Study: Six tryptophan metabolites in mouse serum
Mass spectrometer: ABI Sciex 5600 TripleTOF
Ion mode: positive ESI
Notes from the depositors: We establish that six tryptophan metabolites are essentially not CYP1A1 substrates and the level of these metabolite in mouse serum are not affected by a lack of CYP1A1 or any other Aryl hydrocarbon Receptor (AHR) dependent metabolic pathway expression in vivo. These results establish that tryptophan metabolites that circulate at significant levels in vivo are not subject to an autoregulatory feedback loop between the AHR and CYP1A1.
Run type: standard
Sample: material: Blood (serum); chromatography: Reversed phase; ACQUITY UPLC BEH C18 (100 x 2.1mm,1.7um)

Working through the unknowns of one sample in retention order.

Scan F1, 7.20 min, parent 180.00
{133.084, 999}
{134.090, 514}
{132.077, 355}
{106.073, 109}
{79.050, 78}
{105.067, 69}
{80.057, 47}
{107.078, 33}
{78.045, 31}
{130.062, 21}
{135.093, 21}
Likely inorganic or metal-containing ion. A better scan would help confirm this.

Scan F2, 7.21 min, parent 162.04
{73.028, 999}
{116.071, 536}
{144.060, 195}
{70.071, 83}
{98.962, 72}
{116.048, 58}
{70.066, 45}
No annotation.

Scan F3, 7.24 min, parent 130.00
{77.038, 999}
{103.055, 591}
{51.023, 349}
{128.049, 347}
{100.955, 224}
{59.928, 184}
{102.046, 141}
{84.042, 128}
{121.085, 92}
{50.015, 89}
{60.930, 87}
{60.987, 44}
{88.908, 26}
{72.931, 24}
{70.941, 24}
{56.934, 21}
Likely inorganic or metal-containing ion. A better scan would help confirm this.

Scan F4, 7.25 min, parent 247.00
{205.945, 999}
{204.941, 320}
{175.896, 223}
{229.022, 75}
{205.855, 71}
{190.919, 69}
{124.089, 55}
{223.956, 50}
Likely inorganic or metal-containing ion.

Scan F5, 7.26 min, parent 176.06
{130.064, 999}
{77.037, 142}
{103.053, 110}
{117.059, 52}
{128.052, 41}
Likely inorganic or metal-containing ion. A better scan would help confirm this.

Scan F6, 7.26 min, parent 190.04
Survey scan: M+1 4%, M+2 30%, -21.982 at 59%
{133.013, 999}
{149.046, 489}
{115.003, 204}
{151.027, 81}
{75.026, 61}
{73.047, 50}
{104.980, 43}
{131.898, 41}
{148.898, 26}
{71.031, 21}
Likely inorganic or metal-containing ion. A better scan would help confirm this.

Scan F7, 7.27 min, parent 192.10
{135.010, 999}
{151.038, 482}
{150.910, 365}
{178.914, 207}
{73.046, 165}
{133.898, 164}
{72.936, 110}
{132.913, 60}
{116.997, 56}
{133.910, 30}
Likely inorganic or metal-containing ion. A better scan would help confirm this. The spectrum may be mixed.

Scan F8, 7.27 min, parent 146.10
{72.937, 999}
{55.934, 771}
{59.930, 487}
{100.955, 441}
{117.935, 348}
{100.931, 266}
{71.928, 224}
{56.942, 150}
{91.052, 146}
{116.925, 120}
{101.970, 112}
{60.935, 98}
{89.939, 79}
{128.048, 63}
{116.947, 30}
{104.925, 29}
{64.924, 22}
Likely inorganic or metal-containing ion.

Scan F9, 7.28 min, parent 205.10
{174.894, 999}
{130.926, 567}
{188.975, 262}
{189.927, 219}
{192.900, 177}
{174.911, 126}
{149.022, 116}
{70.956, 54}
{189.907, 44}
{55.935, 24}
Likely inorganic or metal-containing ion. A better scan would help confirm this.

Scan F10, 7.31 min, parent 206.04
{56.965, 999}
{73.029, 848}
Likely inorganic or metal-containing ion. A better scan would help confirm this.

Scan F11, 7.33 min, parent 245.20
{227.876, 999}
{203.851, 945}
Likely inorganic or metal-containing ion. A better scan would help confirm this.

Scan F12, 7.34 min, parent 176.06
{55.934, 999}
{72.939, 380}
Likely inorganic or metal-containing ion. A better scan would help confirm this.

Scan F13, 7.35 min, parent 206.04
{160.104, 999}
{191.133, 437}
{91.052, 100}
Likely inorganic or metal-containing ion. A better scan would help confirm this.

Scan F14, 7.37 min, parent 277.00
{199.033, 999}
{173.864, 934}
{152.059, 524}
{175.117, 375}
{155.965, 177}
Likely inorganic or metal-containing ion. A better scan would help confirm this.

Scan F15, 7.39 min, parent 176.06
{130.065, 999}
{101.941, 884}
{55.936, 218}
Likely inorganic or metal-containing ion. A better scan would help confirm this.

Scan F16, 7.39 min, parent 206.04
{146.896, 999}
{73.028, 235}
Likely inorganic or metal-containing ion. A better scan would help confirm this.

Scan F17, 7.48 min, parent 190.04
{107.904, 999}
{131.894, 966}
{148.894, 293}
Likely inorganic or metal-containing ion. A better scan would help confirm this.

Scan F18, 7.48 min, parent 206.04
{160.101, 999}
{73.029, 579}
Likely inorganic or metal-containing ion. A better scan would help confirm this.

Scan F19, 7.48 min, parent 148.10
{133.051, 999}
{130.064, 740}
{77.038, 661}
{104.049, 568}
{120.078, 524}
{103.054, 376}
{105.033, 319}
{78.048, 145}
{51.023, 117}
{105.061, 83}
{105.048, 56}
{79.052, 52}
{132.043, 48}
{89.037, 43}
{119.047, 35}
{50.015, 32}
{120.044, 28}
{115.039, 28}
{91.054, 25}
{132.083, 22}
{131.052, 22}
Likely inorganic or metal-containing ion. A better scan would help confirm this.
